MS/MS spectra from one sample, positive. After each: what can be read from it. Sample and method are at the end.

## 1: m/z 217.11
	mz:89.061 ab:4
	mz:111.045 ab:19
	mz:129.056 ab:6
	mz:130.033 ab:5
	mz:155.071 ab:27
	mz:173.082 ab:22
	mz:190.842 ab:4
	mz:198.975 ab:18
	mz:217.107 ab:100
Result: By mass alone: 155.071 C8H11O3+. Retention 17.8 min.

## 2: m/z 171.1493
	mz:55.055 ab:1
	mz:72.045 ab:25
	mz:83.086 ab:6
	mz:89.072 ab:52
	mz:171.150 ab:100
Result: By mass alone: 89.072 C3H9N2O+, 83.086 C6H11+. Retention 17.5 min.

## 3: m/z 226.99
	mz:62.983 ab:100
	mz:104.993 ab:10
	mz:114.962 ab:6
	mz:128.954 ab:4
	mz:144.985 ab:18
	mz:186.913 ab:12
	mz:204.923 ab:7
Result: Reads as inorganic or metal-containing ion. Retention 17.4 min.

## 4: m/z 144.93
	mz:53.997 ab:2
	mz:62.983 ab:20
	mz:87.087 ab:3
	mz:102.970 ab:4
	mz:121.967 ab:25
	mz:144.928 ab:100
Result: Reads as inorganic or metal-containing ion. Retention 17.6 min.

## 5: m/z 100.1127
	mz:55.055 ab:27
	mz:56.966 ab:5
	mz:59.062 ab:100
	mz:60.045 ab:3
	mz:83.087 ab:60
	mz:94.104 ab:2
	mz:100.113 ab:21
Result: By mass alone: 83.087 C6H11+. Retention 17.8 min.

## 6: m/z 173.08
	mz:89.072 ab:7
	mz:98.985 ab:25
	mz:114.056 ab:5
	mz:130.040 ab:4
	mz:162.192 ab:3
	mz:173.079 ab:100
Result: By mass alone: 114.056 C5H8NO2+. Retention 17.5 min.

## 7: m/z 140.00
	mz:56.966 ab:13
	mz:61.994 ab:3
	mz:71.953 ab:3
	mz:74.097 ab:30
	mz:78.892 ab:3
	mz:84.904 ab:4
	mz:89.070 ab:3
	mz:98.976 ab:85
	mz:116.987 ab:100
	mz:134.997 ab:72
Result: Reads as inorganic or metal-containing ion. Retention 17.7 min.

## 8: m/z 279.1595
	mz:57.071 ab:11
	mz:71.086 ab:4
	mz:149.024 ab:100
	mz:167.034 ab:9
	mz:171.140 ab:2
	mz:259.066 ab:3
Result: Unassigned. Retention 17.9 min.

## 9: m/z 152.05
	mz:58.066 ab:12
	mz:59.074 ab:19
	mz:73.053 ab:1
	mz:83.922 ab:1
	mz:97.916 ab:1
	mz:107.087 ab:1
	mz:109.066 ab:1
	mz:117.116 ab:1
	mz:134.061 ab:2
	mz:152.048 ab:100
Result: Not annotated. Retention 17.9 min.

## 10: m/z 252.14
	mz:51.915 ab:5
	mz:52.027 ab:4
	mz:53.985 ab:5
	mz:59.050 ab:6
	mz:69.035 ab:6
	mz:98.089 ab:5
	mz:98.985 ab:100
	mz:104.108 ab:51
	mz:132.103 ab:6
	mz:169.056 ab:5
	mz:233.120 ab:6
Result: By mass alone: 132.103 C6H14NO2+, 104.108 C5H14NO+. Commonly read as 104.108 (choline), though other structures fit. Retention 17.8 min.

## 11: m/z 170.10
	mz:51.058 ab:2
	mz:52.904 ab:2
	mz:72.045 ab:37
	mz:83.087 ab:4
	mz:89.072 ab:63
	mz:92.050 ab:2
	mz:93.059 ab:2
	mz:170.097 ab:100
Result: Not annotated. Retention 17.9 min.

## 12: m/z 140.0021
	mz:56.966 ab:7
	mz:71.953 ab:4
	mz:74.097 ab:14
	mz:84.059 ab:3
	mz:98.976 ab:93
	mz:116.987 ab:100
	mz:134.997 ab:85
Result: Reads as inorganic or metal-containing ion. Retention 17.8 min.

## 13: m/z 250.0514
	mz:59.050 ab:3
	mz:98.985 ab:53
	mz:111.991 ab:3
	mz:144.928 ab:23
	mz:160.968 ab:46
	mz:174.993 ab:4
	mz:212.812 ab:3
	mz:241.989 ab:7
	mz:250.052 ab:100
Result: Reads as inorganic or metal-containing ion. Retention 17.8 min.

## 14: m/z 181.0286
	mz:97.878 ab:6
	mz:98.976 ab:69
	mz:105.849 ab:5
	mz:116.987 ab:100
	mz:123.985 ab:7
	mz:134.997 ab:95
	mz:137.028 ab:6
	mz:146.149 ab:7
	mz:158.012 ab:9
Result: Likely calcium adduct ion: CaC6H9N2O2+. Retention 17.9 min.

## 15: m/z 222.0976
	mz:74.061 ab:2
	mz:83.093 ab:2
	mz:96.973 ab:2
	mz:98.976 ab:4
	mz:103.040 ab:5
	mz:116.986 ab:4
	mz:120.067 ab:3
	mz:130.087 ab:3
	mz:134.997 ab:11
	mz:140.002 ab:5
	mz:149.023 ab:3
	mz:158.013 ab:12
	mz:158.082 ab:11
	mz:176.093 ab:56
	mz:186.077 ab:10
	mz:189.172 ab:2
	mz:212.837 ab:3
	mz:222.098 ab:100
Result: By mass alone: 158.082 C7H12NO3+, 130.087 C6H12NO2+, 103.040 C4H7O3+. Retention 17.8 min.

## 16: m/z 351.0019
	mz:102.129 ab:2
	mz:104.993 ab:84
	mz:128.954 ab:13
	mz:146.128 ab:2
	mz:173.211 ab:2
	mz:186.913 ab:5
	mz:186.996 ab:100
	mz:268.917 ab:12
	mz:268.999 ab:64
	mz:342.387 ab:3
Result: Likely salt cluster ion: C8H12O8Na5+. Retention 17.4 min.

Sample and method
Organism: Pseudomonas_sp
MS platform: Q Exactive
Preparation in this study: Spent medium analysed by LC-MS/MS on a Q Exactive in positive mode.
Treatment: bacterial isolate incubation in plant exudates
Strain: URHB0015
Material: spent medium
Method: Q Exactive, positive mode, LC-MS/MS
Study: Avena isolates exudates uptake
